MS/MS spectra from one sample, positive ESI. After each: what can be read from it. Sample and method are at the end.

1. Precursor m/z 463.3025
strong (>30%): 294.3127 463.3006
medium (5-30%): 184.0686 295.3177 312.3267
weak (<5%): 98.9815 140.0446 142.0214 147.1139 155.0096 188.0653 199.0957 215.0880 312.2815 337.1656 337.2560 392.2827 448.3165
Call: Ion formula probably C25H44NaO6+. This ion alone may not settle the call. It comes off at 393 s.

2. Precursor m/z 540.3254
strong (>30%): 184.0721 [C5H15NO4P+] 341.3018 [C21H41O3+]
medium (5-30%): 102.0530 104.1051 185.0686 342.3061 365.3015 [C23H41O3+] 483.2479 485.2734
weak (<5%): 120.0620 124.9997 146.9796 155.0099 [C3H8O5P+] 198.0865 241.0697 [C11H13O6+] 341.2405 368.3150 538.3801
Call: Ion formula probably C25H51NO9P+. Confidence 0.54. It comes off at 394 s.
Ranked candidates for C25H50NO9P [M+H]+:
CCCCCCCCCCCCCCCCCC(=O)OCC(O)COP(=O)(O)OCC(NC)C(=O)O: 8%
CCCCCCCCCCCCCCCCCC(=O)OCC(O)COP(=O)(O)OC(C)C(N)C(=O)O: 7%
something else: 85%

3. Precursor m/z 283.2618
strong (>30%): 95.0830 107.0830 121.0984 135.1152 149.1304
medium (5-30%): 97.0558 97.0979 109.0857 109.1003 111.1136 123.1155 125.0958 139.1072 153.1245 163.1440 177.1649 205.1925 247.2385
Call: The ion is C18H35O2+. This scan alone may not settle the call. Some main peaks are unassigned, so the spectrum may be mixed. It comes off at 395 s.

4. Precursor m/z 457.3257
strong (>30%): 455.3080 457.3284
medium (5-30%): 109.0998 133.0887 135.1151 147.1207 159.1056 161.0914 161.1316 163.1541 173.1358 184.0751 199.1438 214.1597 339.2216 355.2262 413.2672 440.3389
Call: Low-mass fragments fit 163.1541 C6H19N4O+, 161.1316 C12H17+. No confident formula. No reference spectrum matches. It comes off at 402 s.

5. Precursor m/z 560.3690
strong (>30%): 104.1028 501.2919 [C24H47NaO7P+ loss of C3H9N]
medium (5-30%): 146.9805 [C2H5NaO4P+] 184.0710 261.2144 355.3091 502.2856 [C23H46NNaO7P+ loss of C4H10] 503.2839 560.3651 [precursor]
weak (<5%): 105.1146 165.0930 173.1223 209.1134 255.0590 261.1613 305.2544 347.2551 356.3193
Call: A weak lead: LPC 19:0, C27H56NO7P, [M+Na]+. This scan alone may not settle the call. Confidence 0.54. It comes off at 402 s.

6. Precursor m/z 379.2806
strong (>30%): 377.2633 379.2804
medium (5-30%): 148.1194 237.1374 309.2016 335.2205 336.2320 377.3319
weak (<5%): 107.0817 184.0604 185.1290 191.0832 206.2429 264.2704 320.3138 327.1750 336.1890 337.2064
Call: Ion formula probably C23H39O4+. This scan alone may not settle the call. It comes off at 405 s.

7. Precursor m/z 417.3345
strong (>30%): 109.0987 121.0987 133.0999 [C10H13+] 135.1151 [C10H15+] 147.1157 [C11H15+] 149.1309 [C11H17+] 161.1322 [C12H17+] 201.1644 [C15H21+] 211.1491 215.1754 229.1584 [C16H21O+] 339.2685 [C24H35O+ loss of C3H10O2] 357.2762 [C24H37O2+ loss of C3H8O]
medium (5-30%): 163.1488 229.1931 [C17H25+] 247.1683 [C16H23O2+] 261.1808 399.3252 [C27H43O2+ loss of H2O]
Call: Ion formula probably C27H45O3+. This scan alone may not settle the call. Confidence 0.89. It comes off at 408 s.
Ranked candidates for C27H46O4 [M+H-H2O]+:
CC(C)OC1CC2CC(O)CCC2(C)C2CCC3(C)C(C(C)CCC(=O)O)CCC3C12: 6%
CC(C)OC(=O)CCC(C)C1CCC2C3C(O)CC4CC(O)CCC4(C)C3CCC12C: 4%
CC(C)OC1CCC2(C)C(C1)CC(O)C1C2CCC2(C)C(C(C)CCC(=O)O)CCC12: 4%
something else: 86%

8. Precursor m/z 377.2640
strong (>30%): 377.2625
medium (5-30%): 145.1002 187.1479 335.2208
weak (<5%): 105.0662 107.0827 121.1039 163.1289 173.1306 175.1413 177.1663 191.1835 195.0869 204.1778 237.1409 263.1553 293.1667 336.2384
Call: The ion is C21H38NaO4+. This ion alone may not settle the call. It comes off at 411 s.

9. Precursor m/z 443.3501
strong (>30%): 177.1625 [C13H21+]
medium (5-30%): 107.0828 119.0850 [C9H11+] 121.0992 135.1164 [C10H15+] 147.1163 [C11H15+] 149.1311 [C11H17+] 175.1476 [C13H19+] 178.1674 189.1641 [C14H21+] 203.1766
weak (<5%): 95.0831 109.0986 133.1006 [C10H13+] 145.0991 177.1206 184.0735 231.2157
Call: C29H47O3+; most likely C29H46O3 as [M+H]+. No structure assigned. Confidence 0.84. It comes off at 413 s.

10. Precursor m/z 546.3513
strong (>30%): 104.1048 146.9807 [C2H5NaO4P+] 487.2790 [C23H45NaO7P+ loss of C3H9N]
medium (5-30%): 184.0732 339.2863 341.3031 [C21H41O3+] 342.3055 485.2619 486.2699 488.2800 546.3541 [precursor]
weak (<5%): 105.1097 121.1033 135.1118 164.9929 443.2556 489.2758 544.2685
Call: A weak lead: LPC 18:0, C26H54NO7P, [M+Na]+. Confidence 0.52. It comes off at 418 s.

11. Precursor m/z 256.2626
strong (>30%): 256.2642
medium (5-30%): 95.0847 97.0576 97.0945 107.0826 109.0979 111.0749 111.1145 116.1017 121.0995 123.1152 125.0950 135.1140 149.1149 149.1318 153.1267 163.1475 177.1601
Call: Ion formula probably C16H34NO+. It comes off at 425 s.

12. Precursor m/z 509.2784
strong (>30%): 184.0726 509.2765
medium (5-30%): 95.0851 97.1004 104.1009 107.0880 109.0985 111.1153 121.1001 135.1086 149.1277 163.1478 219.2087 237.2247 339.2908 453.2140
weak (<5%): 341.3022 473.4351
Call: Precursor loses C4H8 to 453.2140. Low-mass fragments fit 163.1478 C12H19+, 111.1153 C8H15+, 97.1004 C7H13+, 95.0851 C7H11+. No confident formula. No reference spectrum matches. It comes off at 427 s.

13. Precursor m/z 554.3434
strong (>30%): 184.0717 [C5H15NO4P+] 369.3372 [C23H45O3+]
medium (5-30%): 98.9768 106.0499 [C3H8NO3+] 155.0091 [C3H8O5P+] 173.0240 217.0866 [C13H13O3+] 299.1908 313.3171 369.2308 370.3383 371.3419 382.3280 [C23H44NO3+] 383.3294 509.2318 525.2327 551.2665 552.2591
Call: Probably LPS 20:0, C26H52NO9P, as [M+H]+. Confidence 0.78. It comes off at 431 s.

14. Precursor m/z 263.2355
strong (>30%): 95.0826 105.0712 109.0996 [C8H13+] 119.0823 121.0999 [C9H13+] 133.1006 [C10H13+] 135.1150 147.1165 [C11H15+] 161.1299 175.1492 245.2251 [C18H29+ loss of H2O] 263.2380 [precursor]
medium (5-30%): 107.0857 [C8H11+] 123.1174 [C9H15+] 149.1295 163.1481 [C12H19+] 189.1619 [C14H21+ loss of C4H10O] 203.1803
Call: Probably FA 18:2, C18H32O2, as [M+H-H2O]+. Confidence 0.71. It comes off at 437 s.

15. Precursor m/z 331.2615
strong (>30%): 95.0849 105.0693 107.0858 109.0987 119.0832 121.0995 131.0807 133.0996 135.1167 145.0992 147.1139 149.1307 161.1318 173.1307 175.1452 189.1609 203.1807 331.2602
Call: The ion is C22H35O2+. It comes off at 441 s.

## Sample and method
Source given for the study: animalia
Mass spectrometer: maXis
Preparation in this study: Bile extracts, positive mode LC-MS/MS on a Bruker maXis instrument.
Material: bile
Method: positive mode LC-MS/MS, maXis
Project: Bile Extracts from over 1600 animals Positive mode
